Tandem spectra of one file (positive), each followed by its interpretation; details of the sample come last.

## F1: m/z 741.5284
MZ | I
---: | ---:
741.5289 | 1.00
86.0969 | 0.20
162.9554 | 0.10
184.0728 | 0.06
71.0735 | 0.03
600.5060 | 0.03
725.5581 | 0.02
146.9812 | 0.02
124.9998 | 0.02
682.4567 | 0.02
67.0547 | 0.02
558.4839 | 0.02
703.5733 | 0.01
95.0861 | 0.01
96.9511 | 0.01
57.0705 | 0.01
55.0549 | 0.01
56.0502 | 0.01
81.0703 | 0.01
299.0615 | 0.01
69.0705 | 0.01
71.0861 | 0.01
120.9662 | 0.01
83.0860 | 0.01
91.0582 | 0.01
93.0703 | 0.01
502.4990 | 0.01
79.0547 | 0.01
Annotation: Small ions: 95.0861 C7H11+, 86.0969 C5H12N+, 67.0547 C5H7+. It comes off at 928 s.

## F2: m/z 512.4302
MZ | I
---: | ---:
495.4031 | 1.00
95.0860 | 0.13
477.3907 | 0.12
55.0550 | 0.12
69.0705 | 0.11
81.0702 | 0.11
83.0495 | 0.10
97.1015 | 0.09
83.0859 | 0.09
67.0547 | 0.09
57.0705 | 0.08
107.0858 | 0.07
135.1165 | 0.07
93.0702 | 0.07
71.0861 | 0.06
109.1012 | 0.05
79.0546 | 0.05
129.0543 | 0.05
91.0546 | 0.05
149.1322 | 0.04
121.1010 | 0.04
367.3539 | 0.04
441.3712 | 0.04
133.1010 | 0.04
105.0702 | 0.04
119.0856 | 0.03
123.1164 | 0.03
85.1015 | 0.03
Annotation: Ion formula probably C30H58NO5+. It comes off at 890 s.

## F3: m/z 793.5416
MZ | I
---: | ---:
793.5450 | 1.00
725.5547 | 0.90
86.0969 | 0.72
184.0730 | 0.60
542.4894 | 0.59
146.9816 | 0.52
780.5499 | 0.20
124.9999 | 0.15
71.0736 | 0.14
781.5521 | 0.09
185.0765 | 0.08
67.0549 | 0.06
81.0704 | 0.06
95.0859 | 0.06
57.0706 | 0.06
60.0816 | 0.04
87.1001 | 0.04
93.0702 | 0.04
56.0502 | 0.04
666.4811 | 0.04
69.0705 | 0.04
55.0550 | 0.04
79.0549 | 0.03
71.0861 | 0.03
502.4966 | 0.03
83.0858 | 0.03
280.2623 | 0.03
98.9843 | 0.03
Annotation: Small ions: 95.0859 C7H11+, 86.0969 C5H12N+, 81.0704 C6H9+. It comes off at 929 s.

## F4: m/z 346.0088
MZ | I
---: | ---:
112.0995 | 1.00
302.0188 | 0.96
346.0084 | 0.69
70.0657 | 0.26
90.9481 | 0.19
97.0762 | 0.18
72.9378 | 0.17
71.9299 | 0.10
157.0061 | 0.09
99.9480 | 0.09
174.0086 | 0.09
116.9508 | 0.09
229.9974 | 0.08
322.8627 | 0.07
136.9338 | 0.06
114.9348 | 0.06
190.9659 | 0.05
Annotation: Probably not a sample metabolite as such: iron adduct ion, FeC10H14N2O8+. It comes off at 1022 s.

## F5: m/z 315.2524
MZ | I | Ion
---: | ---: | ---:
279.2312 | 1.00 | 
81.0704 | 0.52 | C6H9+
67.0549 | 0.45 | C5H7+
95.0860 | 0.38 | C7H11+
297.2415 | 0.29 | 
109.1013 | 0.24 | C8H13+
69.0705 | 0.24 | C5H9+
255.1119 | 0.19 | 
93.0702 | 0.17 | C7H9+
55.0550 | 0.17 | C4H7+
297.1223 | 0.16 | 
121.1013 | 0.15 | C9H13+
261.2209 | 0.14 | C18H29O+ (3 H2O lost)
107.0858 | 0.13 | C8H11+
83.0861 | 0.13 | C6H11+
123.1167 | 0.12 | C9H15+
135.1167 | 0.11 | C10H15+
79.0546 | 0.10 | C6H7+
97.1016 | 0.10 | C7H13+
147.1166 | 0.10 | C11H15+
227.1178 | 0.08 | 
137.1324 | 0.07 | C10H17+
189.1113 | 0.06 | 
165.1272 | 0.06 | C11H17O+
185.1169 | 0.06 | C10H17O3+
139.1112 | 0.06 | C9H15O+
97.0650 | 0.06 | C6H9O+
83.0496 | 0.05 | C5H7O+
Annotation: The ion is C18H35O4+. Class: Fatty Acyls. It comes off at 912 s.

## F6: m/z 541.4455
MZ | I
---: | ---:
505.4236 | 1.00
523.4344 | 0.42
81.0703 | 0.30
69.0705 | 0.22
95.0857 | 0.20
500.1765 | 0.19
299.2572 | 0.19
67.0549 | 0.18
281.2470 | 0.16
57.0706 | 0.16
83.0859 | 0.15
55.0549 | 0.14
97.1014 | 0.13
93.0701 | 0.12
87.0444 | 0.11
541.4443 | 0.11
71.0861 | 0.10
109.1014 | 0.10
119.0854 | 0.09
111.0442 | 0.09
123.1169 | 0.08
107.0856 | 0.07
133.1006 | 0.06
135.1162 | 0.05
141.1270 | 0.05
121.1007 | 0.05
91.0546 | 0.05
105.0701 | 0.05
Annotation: Ion formula probably C32H61O6+. It comes off at 894 s.

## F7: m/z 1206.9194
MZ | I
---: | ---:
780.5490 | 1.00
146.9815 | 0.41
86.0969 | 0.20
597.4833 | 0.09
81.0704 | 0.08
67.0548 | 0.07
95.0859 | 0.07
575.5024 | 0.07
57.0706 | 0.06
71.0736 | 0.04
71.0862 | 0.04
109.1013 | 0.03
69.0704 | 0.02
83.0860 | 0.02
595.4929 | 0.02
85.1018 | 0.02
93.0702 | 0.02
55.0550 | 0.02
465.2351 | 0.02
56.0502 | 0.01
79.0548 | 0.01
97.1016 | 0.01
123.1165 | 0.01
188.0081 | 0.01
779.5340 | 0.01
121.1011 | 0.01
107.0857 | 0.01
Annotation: Small ions: 95.0859 C7H11+, 86.0969 C5H12N+, 81.0704 C6H9+, 67.0548 C5H7+. It comes off at 897 s.

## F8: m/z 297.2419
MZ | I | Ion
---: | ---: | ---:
279.2313 | 1.00 | 
81.0704 | 0.49 | C6H9+
67.0549 | 0.46 | C5H7+
95.0859 | 0.45 | C7H11+
297.2418 | 0.36 | C18H33O3+ precursor
69.0705 | 0.29 | C5H9+
109.1014 | 0.24 | C8H13+
55.0550 | 0.23 | C4H7+
97.1015 | 0.23 | C7H13+
261.2206 | 0.17 | 
93.0703 | 0.16 | C7H9+
107.0858 | 0.15 | C8H11+
121.1012 | 0.15 | C9H13+
135.1167 | 0.14 | C10H15+
125.0960 | 0.13 | C8H13O+
83.0859 | 0.13 | C6H11+
79.0546 | 0.13 | C6H7+
123.1170 | 0.11 | C9H15+
137.1321 | 0.11 | C10H17+
189.1119 | 0.09 | 
149.1320 | 0.07 | C11H17+
243.2090 | 0.06 | 
97.0650 | 0.06 | C6H9O+
96.9491 | 0.05 | 
57.0705 | 0.05 | C4H9+
85.0652 | 0.04 | C5H9O+
173.1319 | 0.04 | 
133.1010 | 0.04 | 
Annotation: The ion is C18H33O3+. It comes off at 912 s.

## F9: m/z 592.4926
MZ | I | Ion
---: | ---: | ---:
557.4547 | 1.00 | 
81.0703 | 0.65 | C6H9+
575.4663 | 0.63 | C36H63O5+ (NH3 lost)
67.0548 | 0.62 | C5H7+
95.0858 | 0.62 | C7H11+
403.3557 | 0.47 | 
55.0550 | 0.36 | C4H7+
355.0689 | 0.30 | 
69.0705 | 0.29 | C5H9+
107.0856 | 0.29 | C8H11+
93.0702 | 0.28 | C7H9+
109.1014 | 0.24 | C8H13+
389.3409 | 0.24 | C26H45O2+
83.0860 | 0.23 | C6H11+
279.2314 | 0.21 | C18H31O2+
105.0699 | 0.21 | C8H9+
119.0856 | 0.21 | C9H11+
97.1015 | 0.19 | C7H13+
91.0577 | 0.17 | 
79.0546 | 0.16 | C6H7+
73.0474 | 0.13 | 
340.2522 | 0.13 | 
57.0705 | 0.12 | C4H9+
135.1167 | 0.12 | C10H15+
121.1012 | 0.11 | C9H13+
131.0852 | 0.11 | C10H11+
161.1318 | 0.11 | C12H17+
91.0538 | 0.10 | C7H7+
Annotation: Ion formula probably C36H66NO5+. Another ion of the same compound would help confirm this. It comes off at 908 s.

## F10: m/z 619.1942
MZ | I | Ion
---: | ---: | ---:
619.1943 | 1.00 | C33H32KN4O6+ precursor
351.0729 | 0.26 | C17H11N4O5+
339.2494 | 0.15 | 
575.2041 | 0.10 | 
307.0832 | 0.07 | C16H11N4O3+
85.0290 | 0.04 | C4H5O2+
333.0626 | 0.03 | C17H9N4O4+
323.0779 | 0.02 | C16H11N4O4+
335.0780 | 0.01 | C17H11N4O4+
337.2335 | 0.01 | 
601.4760 | 0.01 | 
55.0550 | 0.01 | C4H7+
67.0545 | 0.01 | C5H7+
67.9604 | 0.01 | 
340.2531 | 0.01 | 
95.0853 | 0.01 | 
338.2365 | 0.01 | 
81.0703 | 0.01 | 
96.9514 | 0.01 | 
69.0705 | 0.01 | 
195.0992 | 0.01 | 
67.9573 | 0.01 | 
425.7618 | 0.01 | 
85.0330 | 0.01 | 
269.1345 | 0.01 | 
81.0750 | 0.01 | 
96.9463 | 0.01 | 
52.9229 | 0.01 | 
Annotation: Ion formula probably C33H32KN4O6+. Another ion of the same compound would help confirm this. It comes off at 891 s.

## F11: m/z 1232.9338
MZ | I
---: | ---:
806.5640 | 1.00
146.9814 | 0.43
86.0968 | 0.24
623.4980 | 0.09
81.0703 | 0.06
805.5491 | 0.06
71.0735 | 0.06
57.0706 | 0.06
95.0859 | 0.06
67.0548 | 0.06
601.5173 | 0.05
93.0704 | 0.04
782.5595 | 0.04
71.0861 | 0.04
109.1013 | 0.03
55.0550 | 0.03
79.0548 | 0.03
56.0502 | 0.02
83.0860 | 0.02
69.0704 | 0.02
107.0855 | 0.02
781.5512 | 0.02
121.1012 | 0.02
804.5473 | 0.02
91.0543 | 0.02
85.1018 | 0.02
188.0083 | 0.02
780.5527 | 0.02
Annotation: Small ions: 95.0859 C7H11+, 86.0968 C5H12N+, 81.0703 C6H9+, 67.0548 C5H7+. It comes off at 897 s.

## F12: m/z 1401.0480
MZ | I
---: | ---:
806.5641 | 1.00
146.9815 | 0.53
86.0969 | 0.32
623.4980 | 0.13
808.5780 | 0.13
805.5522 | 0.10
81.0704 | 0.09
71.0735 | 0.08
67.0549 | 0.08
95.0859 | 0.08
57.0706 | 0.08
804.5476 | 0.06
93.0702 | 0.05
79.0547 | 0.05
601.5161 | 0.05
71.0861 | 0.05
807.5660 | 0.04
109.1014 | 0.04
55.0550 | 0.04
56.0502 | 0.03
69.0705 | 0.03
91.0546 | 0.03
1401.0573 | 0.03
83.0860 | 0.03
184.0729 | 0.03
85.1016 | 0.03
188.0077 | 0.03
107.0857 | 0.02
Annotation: Small ions: 95.0859 C7H11+, 93.0702 C7H9+, 86.0969 C5H12N+, 81.0704 C6H9+. It comes off at 897 s.

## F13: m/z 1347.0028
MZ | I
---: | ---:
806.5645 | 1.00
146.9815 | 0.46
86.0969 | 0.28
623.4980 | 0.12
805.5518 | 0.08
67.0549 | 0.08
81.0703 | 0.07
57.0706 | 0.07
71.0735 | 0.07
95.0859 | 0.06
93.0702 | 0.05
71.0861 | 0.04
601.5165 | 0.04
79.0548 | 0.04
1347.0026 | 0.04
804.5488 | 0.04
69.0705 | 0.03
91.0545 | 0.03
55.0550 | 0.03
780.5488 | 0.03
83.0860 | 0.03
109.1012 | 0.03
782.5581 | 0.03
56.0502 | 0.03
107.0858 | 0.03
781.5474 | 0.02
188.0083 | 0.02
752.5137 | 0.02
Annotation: Small ions: 95.0859 C7H11+, 93.0702 C7H9+, 86.0969 C5H12N+, 81.0703 C6H9+. It comes off at 895 s.

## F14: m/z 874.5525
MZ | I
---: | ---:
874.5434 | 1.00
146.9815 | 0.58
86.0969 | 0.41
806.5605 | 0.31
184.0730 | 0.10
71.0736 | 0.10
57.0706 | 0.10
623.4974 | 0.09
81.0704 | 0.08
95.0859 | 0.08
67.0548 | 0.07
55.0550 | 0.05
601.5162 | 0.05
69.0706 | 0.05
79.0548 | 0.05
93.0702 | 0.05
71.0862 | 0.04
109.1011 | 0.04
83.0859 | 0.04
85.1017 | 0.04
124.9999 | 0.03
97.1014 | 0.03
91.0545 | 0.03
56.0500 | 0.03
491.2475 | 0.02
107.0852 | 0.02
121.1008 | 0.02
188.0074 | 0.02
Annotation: Small ions: 109.1011 C8H13+, 97.1014 C7H13+, 95.0859 C7H11+, 93.0702 C7H9+, 91.0545 C7H7+, 86.0969 C5H12N+, 85.1017 C6H13+, 83.0859 C6H11+, 81.0704 C6H9+, 79.0548 C6H7+, 71.0862 C5H11+, 67.0548 C5H7+. It comes off at 927 s.

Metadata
Species: Homo sapiens
Study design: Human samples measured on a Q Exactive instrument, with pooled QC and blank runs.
Method: Q Exactive
Data set: data grenoble-08-06-2020-blabla
